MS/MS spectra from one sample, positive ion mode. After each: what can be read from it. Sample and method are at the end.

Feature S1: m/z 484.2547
• 449.2294:100
• 417.1934:86
• 431.2084:83 "C24H31O7+ (2 H2O + NH3 lost)"
• 449.1767:79
• 371.1875:78
• 389.1599:77 "C21H25O7+ (C3H13NO2 lost)"
• 109.0649:73 "C7H9O+"
• 399.1823:72
• 435.1649:71
• 107.0857:70 "C8H11+"
• 389.1987:69
• 343.1552:68
• 357.1711:67 "C21H25O5+"
• 119.0857:67 "C9H11+"
Which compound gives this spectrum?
Likely formula C24H34O9 ([M+NH4]+, ion C24H38NO9+). (p = 0.95). RT 7.7 min.

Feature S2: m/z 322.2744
• 254.2117:100 "C15H28NO2+ (C5H8 lost)"
• 322.2745:100 "C20H36NO2+ precursor"
• 101.0598:90 "C5H9O2+"
• 118.0863:66 "C5H12NO2+"
• 184.1334:58 "C10H18NO2+"
• 252.1961:47 "C15H26NO2+ (C5H10 lost)"
• 186.1490:47 "C10H20NO2+"
• 130.0864:47 "C6H12NO2+"
• 198.1495:22 "C11H20NO2+"
• 116.0707:14 "C5H10NO2+"
• 98.0602:10 "C5H8NO+"
• 305.1752:10
• 166.1592:9 "C11H20N+"
• 262.1442:8
Annotation?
Likely formula C20H35NO2 ([M+H]+, ion C20H36NO2+). (p = 0.89). RT 7.8 min.

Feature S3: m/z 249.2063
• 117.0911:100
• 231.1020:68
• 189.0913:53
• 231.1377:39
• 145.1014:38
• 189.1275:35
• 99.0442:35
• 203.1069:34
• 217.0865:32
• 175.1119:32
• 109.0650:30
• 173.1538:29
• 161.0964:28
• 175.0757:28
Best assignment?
Likely formula C13H28O4 ([M+H]+, ion C13H29O4+). Some main peaks are unassigned, so the spectrum may be mixed. RT 8.1 min.

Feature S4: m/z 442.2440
• 393.1931:100
• 375.1818:89 "C21H27O6+ (CH9NO2 lost)"
• 347.1869:73 "C20H27O5+ (C2H9NO3 lost)"
• 407.2090:72
• 315.1601:63 "C19H23O4+"
• 329.1764:61
• 343.1555:52 "C20H23O5+ (C2H13NO3 lost)"
• 357.1708:51 "C21H25O5+ (CH11NO3 lost)"
• 255.1389:51
• 107.0857:51 "C8H11+"
• 95.0857:50 "C7H11+"
• 297.1494:50 "C19H21O3+"
• 119.0856:48 "C9H11+"
• 109.1013:48 "C8H13+"
Identity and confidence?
Likely formula C22H32O8 ([M+NH4]+, ion C22H36NO8+). (p = 0.99). RT 8.9 min.

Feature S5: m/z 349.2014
• 331.1919:100
• 349.2024:97 "C20H29O5+ precursor"
• 271.1704:69 "C18H23O2+ (C2H6O3 lost)"
• 119.0857:58 "C9H11+"
• 107.0856:58 "C8H11+"
• 243.1383:58 "C16H19O2+"
• 145.1012:58 "C11H13+"
• 313.1812:57 "C20H25O3+ (2 H2O lost)"
• 229.1228:57 "C15H17O2+"
• 285.1862:55
• 95.0856:54 "C7H11+"
• 317.1761:54 "C19H25O4+ (CH4O lost)"
• 133.1013:53 "C10H13+"
• 157.1012:52 "C12H13+"
What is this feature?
Likely formula C20H28O5 ([M+H]+, ion C20H29O5+). (p = 0.87). RT 8.9 min.

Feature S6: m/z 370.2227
• 247.1332:100
• 181.1225:87 "C11H17O2+"
• 289.1439:86 "C17H21O4+ (C2H11NO2 lost)"
• 321.1701:85 "C18H25O5+ (CH7NO lost)"
• 335.1857:83 "C19H27O5+ (H2O + NH3 lost)"
• 215.1073:62
• 271.1332:56 "C17H19O3+ (C2H13NO3 lost)"
• 303.1595:56 "C18H23O4+ (CH9NO2 lost)"
• 353.1966:50 "C19H29O6+ (NH3 lost)"
• 257.1538:42 "C17H21O2+"
• 275.1643:41 "C17H23O3+ (C2H9NO3 lost)"
• 243.1383:39 "C16H19O2+"
• 183.1169:37 "C14H15+"
• 317.1750:37 "C19H25O4+ (2 H2O + NH3 lost)"
Identity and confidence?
Likely formula C19H28O6 ([M+NH4]+, ion C19H32NO6+). (p = 0.99). RT 8.2 min.

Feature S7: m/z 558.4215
• 117.0912:100 "C6H13O2+"
• 175.1332:44 "C9H19O3+"
• 233.1750:19 "C12H25O4+"
• 115.0755:18 "C6H11O2+"
• 95.0493:6 "C6H7O+"
• 99.0806:6 "C6H11O+"
• 109.0650:6 "C7H9O+"
• 81.0702:6 "C6H9+"
• 97.0650:5 "C6H9O+"
• 107.0856:5 "C8H11+"
• 135.0804:5 "C9H11O+"
• 93.0700:5 "C7H9+"
• 99.0442:5 "C5H7O2+"
• 291.2171:5 "C15H31O5+"
What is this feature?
Tentatively PPG (9), CC(O)COC(C)COC(C)COC(C)COC(C)COC(C)COC(C)COC(C)COC(C)CO (C27H56O10, [M+NH4]+). Likely class: Organooxygen compounds. (p = 0.62). RT 8.7 min.
Ranked candidates for C27H56O10 [M+NH4]+: PPG (9), CC(O)COC(C)COC(C)COC(C)COC(C)COC(C)COC(C)COC(C)COC(C)CO 0.62 | other 0.38

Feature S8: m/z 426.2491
• 377.1603:100
• 391.2133:86 "C22H31O6+ (H2O + NH3 lost)"
• 313.1812:83 "C20H25O3+"
• 359.1872:79
• 331.1548:77 "C19H23O5+ (C3H13NO2 lost)"
• 377.1986:74
• 331.1920:63
• 285.1497:61
• 119.0857:56 "C9H11+"
• 359.1494:54
• 299.1655:54 "C19H23O3+"
• 133.1012:53 "C10H13+"
• 317.1393:53
• 107.0856:52 "C8H11+"
Identity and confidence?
Likely formula C22H32O7 ([M+NH4]+, ion C22H36NO7+). (p = 0.97). RT 9.0 min.

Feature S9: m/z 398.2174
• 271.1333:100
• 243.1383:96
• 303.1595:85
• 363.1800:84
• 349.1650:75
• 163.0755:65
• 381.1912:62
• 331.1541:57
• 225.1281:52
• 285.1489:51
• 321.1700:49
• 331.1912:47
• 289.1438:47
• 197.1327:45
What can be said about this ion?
Probably not a sample metabolite as such: calcium adduct ion, CaC16H38O8+. (p = 0.59). RT 8.7 min.

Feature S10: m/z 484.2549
• 449.2214:100
• 417.1915:86 "C23H29O7+ (CH9NO2 lost)"
• 107.0856:84 "C8H11+"
• 435.2108:78
• 95.0857:77 "C7H11+"
• 371.1861:75 "C22H27O5+"
• 133.1013:73 "C10H13+"
• 109.0649:70 "C7H9O+"
• 95.0493:68 "C6H7O+"
• 119.0856:65 "C9H11+"
• 121.1014:63 "C9H13+"
• 389.2003:62
• 97.0650:61 "C6H9O+"
• 93.0700:61 "C7H9+"
Best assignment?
Likely formula C24H34O9 ([M+NH4]+, ion C24H38NO9+). (p = 0.98). RT 8.4 min.

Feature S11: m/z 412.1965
• 377.1970:100
• 377.1588:89 "C20H25O7+ (H2O + NH3 lost)"
• 363.1436:74 "C19H23O7+ (CH7NO lost)"
• 345.1706:71
• 317.1385:71 "C18H21O5+ (C2H9NO3 lost)"
• 395.1700:67 "C20H27O8+ (NH3 lost)"
• 359.1861:61
• 317.1753:58 "C19H25O4+ (CH5NO4 lost)"
• 299.1645:56 "C19H23O3+"
• 363.1814:53
• 349.1648:51 "C19H25O6+ (CH5NO2 lost)"
• 345.1329:50 "C19H21O6+ (CH9NO2 lost)"
• 331.1544:47 "C19H23O5+ (CH7NO3 lost)"
• 299.1283:47 "C18H19O4+"
Best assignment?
Likely formula C20H26O8 ([M+NH4]+, ion C20H30NO8+). (p = 0.99). RT 7.6 min.

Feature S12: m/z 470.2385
• 435.2049:100
• 99.0442:89 "C5H7O2+"
• 357.1701:81 "C21H25O5+"
• 403.1761:77 "C22H27O7+ (CH9NO2 lost)"
• 421.1935:72
• 375.1811:67 "C21H27O6+ (C2H9NO3 lost)"
• 417.1864:67
• 385.1651:63 "C22H25O6+ (CH11NO3 lost)"
• 343.1547:62 "C20H23O5+"
• 297.1487:57
• 107.0856:56 "C8H11+"
• 95.0492:51 "C6H7O+"
• 109.0649:51 "C7H9O+"
• 389.1970:50 "C22H29O6+ (CH7NO3 lost)"
Which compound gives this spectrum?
Likely formula C23H32O9 ([M+NH4]+, ion C23H36NO9+). (p = 0.96). RT 7.6 min.

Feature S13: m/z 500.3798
• 117.0911:100 "C6H13O2+"
• 175.1331:46 "C9H19O3+"
• 233.1750:16 "C12H25O4+"
• 115.0755:12 "C6H11O2+"
• 433.1865:9
• 465.2162:7
• 483.3521:7 "C24H51O9+ (NH3 lost)"
• 109.0650:7 "C7H9O+"
• 95.0493:7 "C6H7O+"
• 107.0856:7 "C8H11+"
• 451.2027:6
• 97.0649:6 "C6H9O+"
• 123.0805:6 "C8H11O+"
• 415.1714:6
What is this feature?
[M+NH4]+ of C24H50O9; probably PPG (8), CC(O)COC(C)COC(C)COC(C)COC(C)COC(C)COC(C)COC(C)CO or a near isomer. Likely class: Organooxygen compounds. (p = 0.82). RT 7.8 min.
Ranked candidates for C24H50O9 [M+NH4]+: PPG (8), CC(O)COC(C)COC(C)COC(C)COC(C)COC(C)COC(C)COC(C)CO 0.22 | other 0.78

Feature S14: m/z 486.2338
• 419.1670:100
• 437.1823:98 "C22H29O9+ (CH7NO lost)"
• 451.1920:96
• 391.1754:80 "C21H27O7+ (C2H9NO3 lost)"
• 373.1643:79 "C21H25O6+"
• 359.1494:70 "C20H23O6+"
• 109.0649:68 "C7H9O+"
• 107.0857:61 "C8H11+"
• 119.0856:59 "C9H11+"
• 95.0493:58 "C6H7O+"
• 341.1387:58 "C20H21O5+"
• 135.0805:55 "C9H11O+"
• 161.0963:54 "C11H13O+"
• 299.1282:53
Identity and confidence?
Composition C23H36NO10+; not identified further. (p = 0.99). RT 7.7 min.

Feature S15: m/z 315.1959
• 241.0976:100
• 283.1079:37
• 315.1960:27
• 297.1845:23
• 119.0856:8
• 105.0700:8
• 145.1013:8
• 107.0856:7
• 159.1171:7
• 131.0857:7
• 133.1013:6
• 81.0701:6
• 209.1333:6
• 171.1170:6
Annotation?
Composition C20H27O3+; not identified further. Some main peaks are unassigned, so the spectrum may be mixed. RT 9.2 min.

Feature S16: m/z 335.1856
• 317.2115:100
• 299.2010:64
• 257.1539:58 "C17H21O2+ (C2H6O3 lost)"
• 335.1855:50 "C19H27O5+ precursor"
• 243.1384:47 "C16H19O2+ (C3H8O3 lost)"
• 95.0856:45 "C7H11+"
• 173.1328:43 "C13H17+"
• 159.1170:40 "C12H15+"
• 219.1380:40 "C14H19O2+"
• 119.0857:39 "C9H11+"
• 215.1072:39 "C14H15O2+"
• 107.0856:38 "C8H11+"
• 145.1013:38 "C11H13+"
• 173.0963:37 "C12H13O+"
Identity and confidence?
Composition C19H27O5+; not identified further. This scan alone may not settle the call. (p = 0.93). RT 8.1 min.

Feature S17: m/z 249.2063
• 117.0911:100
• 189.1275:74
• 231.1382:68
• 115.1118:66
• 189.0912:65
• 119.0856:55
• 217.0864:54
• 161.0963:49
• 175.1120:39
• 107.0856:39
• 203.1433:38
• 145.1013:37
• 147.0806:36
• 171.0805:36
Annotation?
Likely formula C13H28O4 ([M+H]+, ion C13H29O4+). Some main peaks are unassigned, so the spectrum may be mixed. RT 8.2 min.

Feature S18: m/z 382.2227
• 227.1433:100
• 213.1275:74
• 115.0754:47 "C6H11O2+"
• 347.1856:44 "C20H27O5+ (H2O + NH3 lost)"
• 195.1170:42 "C15H15+"
• 185.1326:41 "C14H17+"
• 209.1327:39 "C16H17+"
• 255.1382:36 "C17H19O2+"
• 199.1482:26 "C15H19+"
• 287.1642:25 "C18H23O3+ (C2H9NO3 lost)"
• 157.1014:25 "C12H13+"
• 145.1013:24 "C11H13+"
• 237.1278:24 "C17H17O+"
• 269.1539:22 "C18H21O2+"
What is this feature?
Likely formula C20H28O6 ([M+NH4]+, ion C20H32NO6+). (p = 0.98). RT 8.1 min.

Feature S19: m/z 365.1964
• 348.1885:100
• 347.1856:99 "C20H27O5+ (H2O lost)"
• 287.1646:81 "C18H23O3+ (C2H6O3 lost)"
• 315.1594:74 "C19H23O4+ (CH6O2 lost)"
• 157.1014:73 "C12H13+"
• 333.1703:71 "C19H25O5+ (CH4O lost)"
• 119.0857:68 "C9H11+"
• 107.0856:66 "C8H11+"
• 269.1539:66 "C18H21O2+ (C2H8O4 lost)"
• 171.1168:64 "C13H15+"
• 301.1802:63 "C19H25O3+ (CH2O2 + H2O lost)"
• 109.0649:61 "C7H9O+"
• 145.1013:59 "C11H13+"
• 105.0700:59 "C8H9+"
Best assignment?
Likely formula C20H28O6 ([M+H]+, ion C20H29O6+). (p = 0.91). RT 8.4 min.

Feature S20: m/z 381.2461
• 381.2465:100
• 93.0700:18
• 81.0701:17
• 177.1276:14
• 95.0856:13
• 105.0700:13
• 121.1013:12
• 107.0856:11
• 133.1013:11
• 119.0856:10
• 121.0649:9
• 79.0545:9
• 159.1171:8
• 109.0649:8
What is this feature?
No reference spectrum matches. Ranked ion formulas (unconfirmed): C22H37O3S+ 0.56. Under C22H37O3S+: assigned ions: 177.1276 C12H17O+, 159.1171 C12H15+, 133.1013 C10H13+, 121.1013 C9H13+, 121.0649 C8H9O+, 119.0856 C9H11+, 109.0649 C7H9O+, 107.0856 C8H11+, 105.0700 C8H9+, 95.0856 C7H11+, 93.0700 C7H9+, 81.0701 C6H9+, 79.0545 C6H7+. RT 8.3 min.

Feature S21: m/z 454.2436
• 419.2103:100
• 387.1809:58 "C22H27O6+ (CH9NO2 lost)"
• 359.1863:57 "C21H27O5+ (C2H9NO3 lost)"
• 401.1952:55 "C23H29O6+ (2 H2O + NH3 lost)"
• 405.1924:49 "C22H29O7+ (CH7NO lost)"
• 341.1755:48 "C21H25O4+"
• 373.2020:41 "C22H29O5+ (CH7NO3 lost)"
• 327.1596:40 "C20H23O4+"
• 107.0857:39 "C8H11+"
• 405.1534:38
• 313.1803:37 "C20H25O3+"
• 369.1701:36 "C22H25O5+ (CH11NO3 lost)"
• 299.1647:35
• 437.2289:35
Which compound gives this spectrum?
Likely formula C23H32O8 ([M+NH4]+, ion C23H36NO8+). Likely class: Prenol lipids. (p = 0.98). RT 8.1 min.

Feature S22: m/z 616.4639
• 117.0911:100 "C6H13O2+"
• 175.1331:48 "C9H19O3+"
• 115.0755:24 "C6H11O2+"
• 233.1750:21 "C12H25O4+"
• 97.0649:9 "C6H9O+"
• 99.0806:8 "C6H11O+"
• 95.0492:8 "C6H7O+"
• 109.0651:7 "C7H9O+"
• 95.0856:7 "C7H11+"
• 135.0804:7 "C9H11O+"
• 81.0702:7 "C6H9+"
• 105.0700:7 "C8H9+"
• 107.0857:6 "C8H11+"
• 123.0806:6 "C8H11O+"
Which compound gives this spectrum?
Tentatively PPG (10), CC(O)COC(C)COC(C)COC(C)COC(C)COC(C)COC(C)COC(C)COC(C)COC(C)CO (C30H62O11, [M+NH4]+). (p = 0.66). RT 9.3 min.
Ranked candidates for C30H62O11 [M+NH4]+: PPG (10), CC(O)COC(C)COC(C)COC(C)COC(C)COC(C)COC(C)COC(C)COC(C)COC(C)CO 0.66 | CC(O)COC(C)COC(C)COC(C)COC(C)COCC(C)OCC(C)OCC(C)OCC(C)OCC(C)O 0.07 | other 0.27

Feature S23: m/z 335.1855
• 335.1864:100 "C19H27O5+ precursor"
• 317.2127:86
• 257.1548:83 "C17H21O2+ (C2H6O3 lost)"
• 303.1604:82 "C18H23O4+ (CH4O lost)"
• 243.1391:82 "C16H19O2+ (C3H8O3 lost)"
• 299.2019:81
• 145.1013:78 "C11H13+"
• 107.0856:75 "C8H11+"
• 317.1758:75 "C19H25O4+ (H2O lost)"
• 119.0857:72 "C9H11+"
• 153.0912:71 "C9H13O2+"
• 81.0702:71 "C6H9+"
• 95.0856:70 "C7H11+"
• 197.1328:68 "C15H17+"
Which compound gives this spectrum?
Composition C19H27O5+; not identified further. (p = 1.00). RT 8.7 min.

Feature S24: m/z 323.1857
• 273.1488:100 "C17H21O3+ (CH6O2 lost)"
• 227.1433:82 "C16H19O+ (C2H8O4 lost)"
• 245.1529:72 "C16H21O2+ (C2H6O3 lost)"
• 255.1384:56 "C17H19O2+ (CH8O3 lost)"
• 185.1326:56 "C14H17+"
• 145.1013:53 "C11H13+"
• 107.0857:49 "C8H11+"
• 157.1013:47 "C12H13+"
• 305.1737:46
• 119.0856:46 "C9H11+"
• 199.1482:46 "C15H19+"
• 217.1227:42 "C14H17O2+"
• 231.1379:39 "C15H19O2+ (C3H8O3 lost)"
• 171.1169:39 "C13H15+"
Annotation?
Likely formula C18H26O5 ([M+H]+, ion C18H27O5+). (p = 0.87). RT 9.0 min.

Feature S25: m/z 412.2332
• 363.1819:100
• 345.1713:99
• 377.1974:98 "C21H29O6+ (H2O + NH3 lost)"
• 299.1654:77 "C19H23O3+"
• 317.1761:75 "C19H25O4+ (C2H9NO3 lost)"
• 395.2113:63
• 285.1499:60
• 327.1604:52 "C20H23O4+ (CH11NO3 lost)"
• 257.1548:50
• 359.1865:50 "C21H27O5+ (2 H2O + NH3 lost)"
• 363.1439:49
• 331.1922:48
• 303.1605:45
• 335.1867:45 "C19H27O5+ (C2H7NO2 lost)"
Which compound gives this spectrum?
Likely formula C21H30O7 ([M+NH4]+, ion C21H34NO7+). (p = 0.98). RT 8.9 min.

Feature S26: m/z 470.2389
• 435.2037:100
• 403.1762:86 "C22H27O7+ (CH9NO2 lost)"
• 99.0442:79 "C5H7O2+"
• 357.1706:77 "C21H25O5+"
• 375.1813:69 "C21H27O6+ (C2H9NO3 lost)"
• 421.1931:69
• 417.1862:67
• 297.1489:61
• 385.1629:60
• 343.1545:60 "C20H23O5+"
• 93.0700:59 "C7H9+"
• 107.0857:54 "C8H11+"
• 325.1441:52 "C20H21O4+"
• 389.1968:49 "C22H29O6+ (CH7NO3 lost)"
Best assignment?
Likely formula C23H32O9 ([M+NH4]+, ion C23H36NO9+). (p = 0.96). RT 7.7 min.

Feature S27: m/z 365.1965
• 255.1384:100 "C17H19O2+"
• 273.1502:81
• 227.1432:65 "C16H19O+"
• 105.0700:52 "C8H9+"
• 81.0701:49 "C6H9+"
• 209.1330:49
• 119.0857:49 "C9H11+"
• 145.1012:47 "C11H13+"
• 157.1013:44 "C12H13+"
• 287.1660:44
• 107.0856:43 "C8H11+"
• 131.0857:42 "C10H11+"
• 185.1325:41 "C14H17+"
• 95.0856:40 "C7H11+"
What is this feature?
Composition C20H29O6+; not identified further. This scan alone may not settle the call. (p = 0.97). RT 9.3 min.

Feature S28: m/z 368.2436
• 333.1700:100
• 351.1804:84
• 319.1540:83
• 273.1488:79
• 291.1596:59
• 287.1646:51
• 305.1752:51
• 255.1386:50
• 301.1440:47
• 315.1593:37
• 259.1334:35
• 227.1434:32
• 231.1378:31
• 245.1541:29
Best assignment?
Likely formula C20H30O5 ([M+NH4]+, ion C20H34NO5+). RT 7.9 min.

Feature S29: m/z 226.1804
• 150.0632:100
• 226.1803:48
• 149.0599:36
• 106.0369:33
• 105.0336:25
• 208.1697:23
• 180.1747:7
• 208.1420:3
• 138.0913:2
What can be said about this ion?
Composition C13H24NO2+; not identified further. This scan alone may not settle the call. Some main peaks are unassigned, so the spectrum may be mixed. RT 7.6 min.

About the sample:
Source given for the study: environmental samples
MS platform: Q Exactive
Study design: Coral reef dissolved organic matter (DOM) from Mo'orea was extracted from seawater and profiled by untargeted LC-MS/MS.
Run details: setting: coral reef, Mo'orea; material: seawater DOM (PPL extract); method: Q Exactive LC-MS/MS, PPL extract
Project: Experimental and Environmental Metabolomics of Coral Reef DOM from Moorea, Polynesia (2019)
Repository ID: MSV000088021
